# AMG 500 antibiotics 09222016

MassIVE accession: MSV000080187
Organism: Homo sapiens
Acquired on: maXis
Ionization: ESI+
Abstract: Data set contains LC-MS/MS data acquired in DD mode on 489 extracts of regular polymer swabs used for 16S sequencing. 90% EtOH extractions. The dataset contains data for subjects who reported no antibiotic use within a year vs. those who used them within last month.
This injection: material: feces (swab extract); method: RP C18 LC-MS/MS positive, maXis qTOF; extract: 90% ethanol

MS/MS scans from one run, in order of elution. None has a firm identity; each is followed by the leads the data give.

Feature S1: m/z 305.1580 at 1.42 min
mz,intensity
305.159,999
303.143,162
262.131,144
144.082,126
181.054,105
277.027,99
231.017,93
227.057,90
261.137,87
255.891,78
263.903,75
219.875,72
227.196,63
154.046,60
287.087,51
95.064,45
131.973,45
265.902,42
Best ion formula, uncertain: C12H26NaO7+. This ion alone may not settle the call.

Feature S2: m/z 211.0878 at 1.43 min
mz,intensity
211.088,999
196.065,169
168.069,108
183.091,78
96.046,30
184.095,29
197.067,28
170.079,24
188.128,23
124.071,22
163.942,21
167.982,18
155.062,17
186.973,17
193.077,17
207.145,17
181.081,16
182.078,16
Ion C13H11N2O+, likely [M+H]+ of C13H10N2O; structure open.
Peaks: 155.062 = C10H7N2+ (C3H4O lost); 168.069 = C11H8N2+•; 193.077 = C13H9N2+ (H2O lost); 196.065 = C12H8N2O+•; 211.088 = C13H11N2O+ (precursor)
Candidates, with the chance of each: Pyocyanin, C[n+]1c2ccccc2nc2c([O-])cccc21 as [M+H]+, p=36%; C[n+]1c2ccccc2nc2cc(O)ccc21 as [M]+, p=9%; 1-Methoxyphenazine, COc1cccc2nc3ccccc3nc12 as [M+H]+, p=6%; not listed, p=49%

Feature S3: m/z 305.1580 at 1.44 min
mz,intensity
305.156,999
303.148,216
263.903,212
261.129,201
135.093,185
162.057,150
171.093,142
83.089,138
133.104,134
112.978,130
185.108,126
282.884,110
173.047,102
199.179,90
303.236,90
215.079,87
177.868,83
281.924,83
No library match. No confident formula. Low-mass fragments fit 135.093 C8H11N2+.

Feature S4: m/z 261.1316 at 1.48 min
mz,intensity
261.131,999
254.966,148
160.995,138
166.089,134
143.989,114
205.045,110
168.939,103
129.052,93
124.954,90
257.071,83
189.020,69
Composition C10H22NaO6+; not identified further. This ion alone may not settle the call.

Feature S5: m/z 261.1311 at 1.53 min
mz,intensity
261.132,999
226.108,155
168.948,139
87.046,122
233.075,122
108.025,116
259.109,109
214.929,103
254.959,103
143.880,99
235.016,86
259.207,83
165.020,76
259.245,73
Best ion formula, uncertain: C10H22NaO6+. This ion alone may not settle the call.

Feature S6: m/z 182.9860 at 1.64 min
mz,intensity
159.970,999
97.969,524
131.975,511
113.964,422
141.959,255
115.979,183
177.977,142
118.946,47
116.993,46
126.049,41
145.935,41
Reads as inorganic or metal-containing ion.

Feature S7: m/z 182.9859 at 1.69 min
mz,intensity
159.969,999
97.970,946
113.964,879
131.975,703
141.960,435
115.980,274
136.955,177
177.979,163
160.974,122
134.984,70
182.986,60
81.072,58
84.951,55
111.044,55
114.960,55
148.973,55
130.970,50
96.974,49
Reads as inorganic or metal-containing ion.

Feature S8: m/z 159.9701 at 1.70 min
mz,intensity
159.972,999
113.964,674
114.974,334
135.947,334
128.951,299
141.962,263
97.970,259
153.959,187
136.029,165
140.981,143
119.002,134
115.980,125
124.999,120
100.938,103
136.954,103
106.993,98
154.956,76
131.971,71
Reads as inorganic or metal-containing ion.

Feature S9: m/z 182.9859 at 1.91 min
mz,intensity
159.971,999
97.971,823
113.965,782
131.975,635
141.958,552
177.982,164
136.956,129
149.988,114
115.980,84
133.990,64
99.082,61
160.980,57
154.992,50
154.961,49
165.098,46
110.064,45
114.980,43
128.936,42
Reads as inorganic or metal-containing ion.

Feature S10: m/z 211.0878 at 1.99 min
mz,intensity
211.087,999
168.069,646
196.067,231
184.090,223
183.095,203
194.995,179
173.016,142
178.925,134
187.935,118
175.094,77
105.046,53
Composition C13H11N2O+; not identified further. This scan alone may not settle the call.

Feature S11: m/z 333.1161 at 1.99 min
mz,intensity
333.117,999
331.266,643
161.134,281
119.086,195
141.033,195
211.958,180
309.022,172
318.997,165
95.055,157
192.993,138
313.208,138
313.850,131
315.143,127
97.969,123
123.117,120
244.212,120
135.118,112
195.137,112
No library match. No confident formula. Low-mass fragments fit 161.134 C12H17+, 135.118 C10H15+, 119.086 C9H11+.

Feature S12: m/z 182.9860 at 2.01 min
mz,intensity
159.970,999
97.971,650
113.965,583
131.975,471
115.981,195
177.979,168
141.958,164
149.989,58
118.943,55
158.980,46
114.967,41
Reads as inorganic or metal-containing ion.

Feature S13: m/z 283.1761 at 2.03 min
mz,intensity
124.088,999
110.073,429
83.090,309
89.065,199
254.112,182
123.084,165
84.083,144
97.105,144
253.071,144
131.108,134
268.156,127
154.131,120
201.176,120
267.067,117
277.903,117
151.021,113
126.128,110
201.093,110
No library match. No confident formula. Low-mass fragments fit 131.108 C7H15O2+, 124.088 C6H10N3+.

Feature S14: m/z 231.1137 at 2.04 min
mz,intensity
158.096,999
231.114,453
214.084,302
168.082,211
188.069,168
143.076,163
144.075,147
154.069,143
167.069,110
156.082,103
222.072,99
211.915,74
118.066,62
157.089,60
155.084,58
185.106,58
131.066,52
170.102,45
Composition C13H15N2O2+; not identified further. This scan alone may not settle the call.

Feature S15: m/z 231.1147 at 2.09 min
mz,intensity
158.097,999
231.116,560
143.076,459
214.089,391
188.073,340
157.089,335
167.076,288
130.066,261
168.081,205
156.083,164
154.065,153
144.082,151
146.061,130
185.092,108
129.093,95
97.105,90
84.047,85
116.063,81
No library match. No confident formula. Neutral losses: NH3 to 214.089, C2H5NO2 to 156.083. Low-mass fragments fit 144.082 C10H10N+, 130.066 C9H8N+.
